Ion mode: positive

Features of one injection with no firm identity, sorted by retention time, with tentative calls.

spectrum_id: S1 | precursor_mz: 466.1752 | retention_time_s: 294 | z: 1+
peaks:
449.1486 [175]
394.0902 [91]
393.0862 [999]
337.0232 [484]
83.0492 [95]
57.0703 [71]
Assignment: Neutral losses: NH3 to 449.1486. Formula candidates: C28H24N3O4+, score 0.82. Assuming C28H24N3O4+: assigned ions: 449.1486 C28H21N2O4+, 393.0862 C24H13N2O4+, 83.0492 C5H7O+, 57.0703 C4H9+.

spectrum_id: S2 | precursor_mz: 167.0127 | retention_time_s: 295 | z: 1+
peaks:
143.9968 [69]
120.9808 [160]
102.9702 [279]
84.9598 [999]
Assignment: Reads as inorganic or metal-containing ion. Estimated probability 0.80.

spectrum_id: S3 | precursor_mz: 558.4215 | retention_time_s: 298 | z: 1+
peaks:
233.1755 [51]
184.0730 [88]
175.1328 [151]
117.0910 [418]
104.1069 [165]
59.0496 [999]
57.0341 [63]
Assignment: [M+NH4]+ of C27H56O10, probably PPG (9), CC(O)COC(C)COC(C)COC(C)COC(C)COC(C)COC(C)COC(C)COC(C)CO. Class: Organooxygen compounds. Estimated probability 0.76.
Fragment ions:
57.0341 C3H5O+
59.0496 C3H7O+
117.0910 C6H13O2+
175.1328 C9H19O3+
233.1755 C12H25O4+
Chance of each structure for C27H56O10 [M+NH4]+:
PPG (9), CC(O)COC(C)COC(C)COC(C)COC(C)COC(C)COC(C)COC(C)COC(C)CO, p=0.76
something else, p=0.24

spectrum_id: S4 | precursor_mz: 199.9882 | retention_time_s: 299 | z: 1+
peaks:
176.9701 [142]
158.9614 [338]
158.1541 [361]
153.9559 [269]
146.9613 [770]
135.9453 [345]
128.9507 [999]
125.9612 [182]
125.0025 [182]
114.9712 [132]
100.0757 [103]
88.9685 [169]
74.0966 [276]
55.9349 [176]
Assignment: Reads as inorganic or metal-containing ion. Estimated probability 0.80.

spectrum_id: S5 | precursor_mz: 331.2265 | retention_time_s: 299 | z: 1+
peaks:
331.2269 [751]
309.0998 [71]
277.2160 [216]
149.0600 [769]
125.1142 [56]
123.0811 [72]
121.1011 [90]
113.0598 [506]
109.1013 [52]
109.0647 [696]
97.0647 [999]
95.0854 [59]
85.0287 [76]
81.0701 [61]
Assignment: Likely 21-hydroxyprogesterone64-85-7, CC12CCC(=O)C=C1CCC1C2CCC2(C)C(C(=O)CO)CCC12 or a close isomer (C21H30O3, [M+H]+). Estimated probability 0.73.
Fragment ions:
81.0701 C6H9+
85.0287 C4H5O2+
95.0854 C7H11+
97.0647 C6H9O+
109.0647 C7H9O+
109.1013 C8H13+
113.0598 C6H9O2+
121.1011 C9H13+
123.0811 C8H11O+
149.0600 C9H9O2+
277.2160 C18H29O2+ loss of C3H2O
331.2269 C21H31O3+ (precursor)
Chance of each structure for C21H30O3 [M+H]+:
21-hydroxyprogesterone64-85-7, CC12CCC(=O)C=C1CCC1C2CCC2(C)C(C(=O)CO)CCC12, p=0.44
16alpha-hydroxyprogesterone, CC(=O)C1C(O)CC2C3CCC4=CC(=O)CCC4(C)C3CCC21C, p=0.15
CC12CCC(=O)C=C1CCC1C2CCC2(C)C1CCC21OCCO1, p=0.09
hydroxyprogesterone, CC(=O)C1(O)CCC2C3CCC4=CC(=O)CCC4(C)C3CCC21C, p=0.08
COC(=O)C1CCC2C3CCC4=CC(=O)CCC4(C)C3CCC12C, p=0.05
something else, p=0.19

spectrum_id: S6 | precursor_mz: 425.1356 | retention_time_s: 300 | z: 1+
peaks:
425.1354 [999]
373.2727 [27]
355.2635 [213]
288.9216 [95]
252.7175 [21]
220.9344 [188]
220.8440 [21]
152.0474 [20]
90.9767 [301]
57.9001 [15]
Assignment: Tentative composition C22H26KO6+. This ion alone may not settle the call.

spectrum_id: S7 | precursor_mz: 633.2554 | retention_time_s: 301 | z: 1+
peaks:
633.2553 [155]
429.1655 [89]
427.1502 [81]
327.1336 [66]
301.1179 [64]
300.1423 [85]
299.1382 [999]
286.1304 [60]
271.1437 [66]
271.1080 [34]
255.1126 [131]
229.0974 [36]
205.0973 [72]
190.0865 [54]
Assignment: Tentative composition C33H37N4O9+. Estimated probability 0.66.
Fragment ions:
190.0865 C11H12NO2+
205.0973 C11H13N2O2+
255.1126 C15H15N2O2+
271.1437 C16H19N2O2+
299.1382 C17H19N2O3+
301.1179 C16H17N2O4+
327.1336 C18H19N2O4+
427.1502 C22H23N2O7+
429.1655 C22H25N2O7+
633.2553 C33H37N4O9+ (precursor)

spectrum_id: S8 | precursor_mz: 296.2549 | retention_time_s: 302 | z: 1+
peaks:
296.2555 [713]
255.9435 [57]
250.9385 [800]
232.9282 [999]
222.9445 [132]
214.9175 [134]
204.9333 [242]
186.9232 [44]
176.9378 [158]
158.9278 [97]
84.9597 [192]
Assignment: Reads as inorganic or metal-containing ion. Estimated probability 0.80.
